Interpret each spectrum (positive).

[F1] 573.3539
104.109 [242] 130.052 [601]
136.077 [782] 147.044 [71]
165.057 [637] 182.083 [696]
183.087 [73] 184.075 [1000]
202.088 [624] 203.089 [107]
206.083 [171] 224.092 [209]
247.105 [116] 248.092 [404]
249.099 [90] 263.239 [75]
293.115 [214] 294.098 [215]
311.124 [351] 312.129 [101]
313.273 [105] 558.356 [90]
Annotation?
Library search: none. No formula scored well. Small ions: 136.077 C8H10NO+, 130.052 C5H8NO3+, 104.109 C5H14NO+. RT = 437 s

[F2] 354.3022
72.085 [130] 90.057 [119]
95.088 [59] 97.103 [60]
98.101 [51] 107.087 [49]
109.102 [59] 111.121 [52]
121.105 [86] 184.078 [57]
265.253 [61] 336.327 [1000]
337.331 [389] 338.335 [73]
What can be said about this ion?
Best ion formula, uncertain: C21H40NO3+. Much of the strong signal is not assigned to this ion. RT = 505 s

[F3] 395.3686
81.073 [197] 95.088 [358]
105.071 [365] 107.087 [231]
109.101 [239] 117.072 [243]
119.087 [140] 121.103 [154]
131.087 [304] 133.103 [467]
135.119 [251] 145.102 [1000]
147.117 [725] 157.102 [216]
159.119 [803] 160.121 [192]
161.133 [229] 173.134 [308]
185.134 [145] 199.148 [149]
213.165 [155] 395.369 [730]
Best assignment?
Best ion formula, uncertain: C29H47+. RT = 504 s.
Ranked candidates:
  Ikshusterol, CCC(CCC(C)C1CCC2C3C(O)C=C4CC(O)CCC4(C)C3CCC12C)C(C)C as [M+H-2H2O]+: 0.19
  Stigmast-4-ene-3,6-diol, CCC(CCC(C)C1CCC2C3CC(O)C4=CC(O)CCC4(C)C3CCC12C)C(C)C as [M+H-2H2O]+: 0.04
  CCC(CCC(C)C1CCC2C3C=CC4=CC=CCC4(C)C3CCC12C)C(C)C as [M+H]+: 0.04
  other: 0.73
Annotated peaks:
  395.369 precursor
  213.165 C16H21+
  185.134 C14H17+
  173.134 C13H17+
  161.133 C12H17+
  157.102 C12H13+
  145.102 C11H13+
  135.119 C10H15+
  131.087 C10H11+
  121.103 C9H13+
  119.087 C9H11+
  117.072 C9H9+
  107.087 C8H11+
  105.071 C8H9+

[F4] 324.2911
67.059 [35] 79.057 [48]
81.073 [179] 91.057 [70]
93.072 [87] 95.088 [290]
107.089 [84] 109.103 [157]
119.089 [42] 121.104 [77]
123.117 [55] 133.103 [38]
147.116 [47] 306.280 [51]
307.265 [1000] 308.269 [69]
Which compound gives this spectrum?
Best ion formula, uncertain: C20H38NO2+. The call may need more than this one scan. RT = 500 s.
Annotated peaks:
  307.265 C20H35O2+ (loss of NH3)
  306.280 C20H36NO+ (loss of H2O)
  123.117 C9H15+
  109.103 C8H13+

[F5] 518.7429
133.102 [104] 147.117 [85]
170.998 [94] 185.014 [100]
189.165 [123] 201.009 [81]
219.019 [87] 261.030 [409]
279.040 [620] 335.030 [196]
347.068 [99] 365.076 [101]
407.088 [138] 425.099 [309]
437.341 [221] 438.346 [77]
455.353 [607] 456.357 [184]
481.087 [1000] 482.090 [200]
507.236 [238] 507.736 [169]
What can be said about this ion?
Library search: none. No formula scored well. Small ions: 147.117 C11H15+, 133.102 C10H13+. RT = 307 s

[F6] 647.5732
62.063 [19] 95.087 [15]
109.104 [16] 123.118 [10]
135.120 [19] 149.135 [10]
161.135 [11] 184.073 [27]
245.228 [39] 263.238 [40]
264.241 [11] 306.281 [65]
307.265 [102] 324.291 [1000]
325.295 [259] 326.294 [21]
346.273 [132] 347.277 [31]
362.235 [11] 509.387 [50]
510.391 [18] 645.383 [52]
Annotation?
Best ion formula, uncertain: C40H75N2O4+. RT = 463 s.
Annotated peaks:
  324.291 C20H38NO2+
  307.265 C20H35O2+
  306.281 C20H36NO+
  263.238 C18H31O+

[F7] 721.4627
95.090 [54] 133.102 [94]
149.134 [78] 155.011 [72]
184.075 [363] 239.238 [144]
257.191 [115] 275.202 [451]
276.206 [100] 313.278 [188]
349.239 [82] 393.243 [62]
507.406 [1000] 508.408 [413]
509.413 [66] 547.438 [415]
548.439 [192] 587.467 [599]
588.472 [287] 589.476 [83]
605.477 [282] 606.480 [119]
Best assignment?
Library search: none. No formula scored well. Small ions: 149.134 C11H17+, 133.102 C10H13+. RT = 506 s

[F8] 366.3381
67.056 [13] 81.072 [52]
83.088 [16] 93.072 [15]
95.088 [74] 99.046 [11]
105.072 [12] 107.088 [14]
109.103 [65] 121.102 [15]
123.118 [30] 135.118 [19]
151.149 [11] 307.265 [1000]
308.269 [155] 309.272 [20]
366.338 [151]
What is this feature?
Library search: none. Tentative formulas, best first: C23H44NO2+ (score 0.56, explains 47%). Top candidate: [M+H]+ of C23H43NO2. Neutral losses: C3H9N to 307.265. RT = 519 s

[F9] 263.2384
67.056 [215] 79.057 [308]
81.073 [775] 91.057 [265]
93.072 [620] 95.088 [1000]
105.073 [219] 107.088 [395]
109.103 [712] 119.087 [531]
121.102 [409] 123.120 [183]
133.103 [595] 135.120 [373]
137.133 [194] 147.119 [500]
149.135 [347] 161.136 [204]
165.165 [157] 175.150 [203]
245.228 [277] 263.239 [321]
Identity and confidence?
Ion formula C18H31O+; adduct and structure open. Another ion of the same compound would help confirm this. Much of the strong signal is not assigned to this ion. RT = 515 s

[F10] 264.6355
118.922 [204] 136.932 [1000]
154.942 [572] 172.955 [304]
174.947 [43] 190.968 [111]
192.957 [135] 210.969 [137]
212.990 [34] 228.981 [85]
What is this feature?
Likely inorganic or metal-containing ion. RT = 419 s

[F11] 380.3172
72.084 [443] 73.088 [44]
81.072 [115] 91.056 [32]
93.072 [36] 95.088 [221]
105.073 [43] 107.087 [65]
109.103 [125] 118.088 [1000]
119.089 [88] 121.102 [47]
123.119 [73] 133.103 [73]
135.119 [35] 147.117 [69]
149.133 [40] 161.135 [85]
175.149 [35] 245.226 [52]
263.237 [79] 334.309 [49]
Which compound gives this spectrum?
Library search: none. No formula scored well. Small ions: 133.103 C10H13+, 123.119 C9H15+, 118.088 C5H12NO2+, 107.087 C8H11+. RT = 501 s

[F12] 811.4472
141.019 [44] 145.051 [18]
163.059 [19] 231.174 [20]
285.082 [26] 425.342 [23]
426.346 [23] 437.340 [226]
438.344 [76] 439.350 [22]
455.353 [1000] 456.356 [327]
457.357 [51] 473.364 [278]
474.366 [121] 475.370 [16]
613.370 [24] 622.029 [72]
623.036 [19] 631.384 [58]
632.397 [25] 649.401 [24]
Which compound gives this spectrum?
Likely formula C42H66O15 ([M+H]+, ion C42H67O15+). This scan alone may not settle the call. RT = 308 s.
Annotated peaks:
  473.364 C30H49O4+
  455.353 C30H47O3+
  141.019 C6H5O4+

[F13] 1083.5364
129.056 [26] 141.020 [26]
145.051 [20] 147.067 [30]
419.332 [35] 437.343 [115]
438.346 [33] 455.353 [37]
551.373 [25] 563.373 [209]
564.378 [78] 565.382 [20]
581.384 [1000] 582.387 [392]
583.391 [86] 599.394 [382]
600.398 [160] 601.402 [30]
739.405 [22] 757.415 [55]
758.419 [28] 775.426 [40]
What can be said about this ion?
Best ion formula, uncertain: C54H83O22+. Much of the strong signal is not assigned to this ion. RT = 331 s

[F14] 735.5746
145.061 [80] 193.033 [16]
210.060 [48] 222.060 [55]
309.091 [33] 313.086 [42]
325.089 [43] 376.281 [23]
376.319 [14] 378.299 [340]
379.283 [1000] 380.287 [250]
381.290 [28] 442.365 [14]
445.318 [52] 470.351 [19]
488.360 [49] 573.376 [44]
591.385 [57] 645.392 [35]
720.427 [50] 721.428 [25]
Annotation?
Best ion formula, uncertain: C42H80NaO8+. This scan alone may not settle the call. RT = 518 s.
Annotated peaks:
  379.283 C21H40NaO4+

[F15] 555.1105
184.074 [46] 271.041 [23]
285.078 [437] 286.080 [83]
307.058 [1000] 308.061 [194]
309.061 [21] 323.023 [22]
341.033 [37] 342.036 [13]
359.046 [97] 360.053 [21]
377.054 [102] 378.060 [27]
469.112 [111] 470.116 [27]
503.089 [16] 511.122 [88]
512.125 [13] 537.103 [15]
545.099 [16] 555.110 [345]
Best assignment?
Ion formula C25H24NaO13+; adduct and structure open. RT = 300 s

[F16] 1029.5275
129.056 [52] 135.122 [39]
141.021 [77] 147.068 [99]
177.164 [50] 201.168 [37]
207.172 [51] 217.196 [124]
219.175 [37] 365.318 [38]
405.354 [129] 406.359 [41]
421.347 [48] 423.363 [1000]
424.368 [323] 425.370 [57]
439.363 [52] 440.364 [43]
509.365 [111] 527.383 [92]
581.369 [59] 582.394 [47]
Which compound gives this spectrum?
Likely Pisumsaponin I, CC1OC(OC2C(OC3C(OC4CCC5(C)C(CCC6(C)C5CC=C5C7CC(C)(C)CC(OC(=O)CC(=O)O)C7(C)CCC56C)C4(C)CO)OC(C(=O)O)C(O)C3O)OC(CO)C(O)C2O)C(O)C(O)C1O or a close isomer (C51H80O21, [M+H]+). RT = 336 s.
Ranked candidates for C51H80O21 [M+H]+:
  3-(4'O-Malonyl)Rha(1-2)Gal(1-2)GluA-Soyasaponenol B( NMR), CC1OC(OC2C(OC3C(OC4CCC5(C)C(CCC6(C)C5CC=C5C7CC(C)(C)CC(O)C7(C)CCC56C)C4(C)CO)OC(C(=O)O)C(O)C3O)OC(CO)C(O)C2O)C(O)C(O)C1OC(=O)CC(=O)O: 0.30
  Pisumsaponin I, CC1OC(OC2C(OC3C(OC4CCC5(C)C(CCC6(C)C5CC=C5C7CC(C)(C)CC(OC(=O)CC(=O)O)C7(C)CCC56C)C4(C)CO)OC(C(=O)O)C(O)C3O)OC(CO)C(O)C2O)C(O)C(O)C1O: 0.15
  other: 0.55
Annotated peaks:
  509.365 C33H49O4+
  439.363 C30H47O2+
  423.363 C30H47O+
  421.347 C30H45O+
  405.354 C30H45+
  217.196 C16H25+
  177.164 C13H21+
  129.056 C6H9O3+

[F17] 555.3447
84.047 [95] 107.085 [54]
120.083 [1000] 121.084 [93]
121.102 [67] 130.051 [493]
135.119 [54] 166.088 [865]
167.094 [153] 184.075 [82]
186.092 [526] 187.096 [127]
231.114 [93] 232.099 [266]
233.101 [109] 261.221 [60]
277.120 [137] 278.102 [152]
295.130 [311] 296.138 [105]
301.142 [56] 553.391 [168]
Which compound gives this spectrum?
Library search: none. No formula scored well. Small ions: 166.088 C9H12NO2+, 135.119 C10H15+, 130.051 C5H8NO3+, 121.102 C9H13+. RT = 446 s

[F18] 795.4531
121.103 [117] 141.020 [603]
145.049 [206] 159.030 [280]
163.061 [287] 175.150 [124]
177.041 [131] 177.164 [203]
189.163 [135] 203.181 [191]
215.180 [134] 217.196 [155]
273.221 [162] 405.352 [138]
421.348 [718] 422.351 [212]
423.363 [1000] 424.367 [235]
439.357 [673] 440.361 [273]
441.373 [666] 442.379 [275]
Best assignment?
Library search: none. No formula scored well. Small ions: 121.103 C9H13+. RT = 346 s

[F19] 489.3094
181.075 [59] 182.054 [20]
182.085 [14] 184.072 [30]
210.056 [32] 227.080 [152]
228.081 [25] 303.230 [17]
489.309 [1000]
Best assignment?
A weak lead: FA 18:2 amide of tryptophan, C29H42N2O3, [M+Na]+. Another ion of the same compound would help confirm this. RT = 501 s.
Annotated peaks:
  489.309 precursor
  303.230 C18H32NaO2+
  227.080 C11H12N2NaO2+
  210.056 C13H8NO2+
  181.075 C10H10N2Na+

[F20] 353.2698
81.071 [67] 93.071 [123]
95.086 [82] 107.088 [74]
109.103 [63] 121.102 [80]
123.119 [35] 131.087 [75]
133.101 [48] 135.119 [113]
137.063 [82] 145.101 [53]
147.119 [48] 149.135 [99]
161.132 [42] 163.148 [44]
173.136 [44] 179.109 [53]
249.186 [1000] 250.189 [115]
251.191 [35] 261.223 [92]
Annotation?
A weak lead: MG 18:3, C21H36O4, [M+H]+. RT = 464 s.
Annotated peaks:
  261.223 C18H29O+ (loss of C3H8O3)
  249.186 C16H25O2+
  179.109 C11H15O2+
  131.087 C10H11+
  121.102 C9H13+
  109.103 C8H13+
  95.086 C7H11+
  93.071 C7H9+
  81.071 C6H9+

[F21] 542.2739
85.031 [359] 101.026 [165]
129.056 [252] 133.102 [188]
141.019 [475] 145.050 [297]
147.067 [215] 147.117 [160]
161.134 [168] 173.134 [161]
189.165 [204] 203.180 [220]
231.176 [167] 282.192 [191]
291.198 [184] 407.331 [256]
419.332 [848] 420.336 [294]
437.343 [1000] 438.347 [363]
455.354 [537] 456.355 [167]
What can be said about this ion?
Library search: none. No formula scored well. Small ions: 173.134 C13H17+, 161.134 C12H17+, 133.102 C10H13+, 129.056 C6H9O3+. RT = 331 s

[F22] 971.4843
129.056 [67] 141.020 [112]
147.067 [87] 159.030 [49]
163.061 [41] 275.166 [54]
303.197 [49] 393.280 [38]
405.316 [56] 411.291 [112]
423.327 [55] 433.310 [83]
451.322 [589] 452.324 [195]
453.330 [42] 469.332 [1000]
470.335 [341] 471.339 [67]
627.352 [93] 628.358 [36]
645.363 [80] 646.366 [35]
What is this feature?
Ion formula C48H75O20+; adduct and structure open. RT = 298 s

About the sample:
Source given for the study: food metagenome
Instrument: maXis
Extract: ethanol
Material: food and beverage
Method: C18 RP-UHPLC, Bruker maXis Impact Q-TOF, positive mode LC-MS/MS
Data set: Global Foodomics dataset 3500
Repository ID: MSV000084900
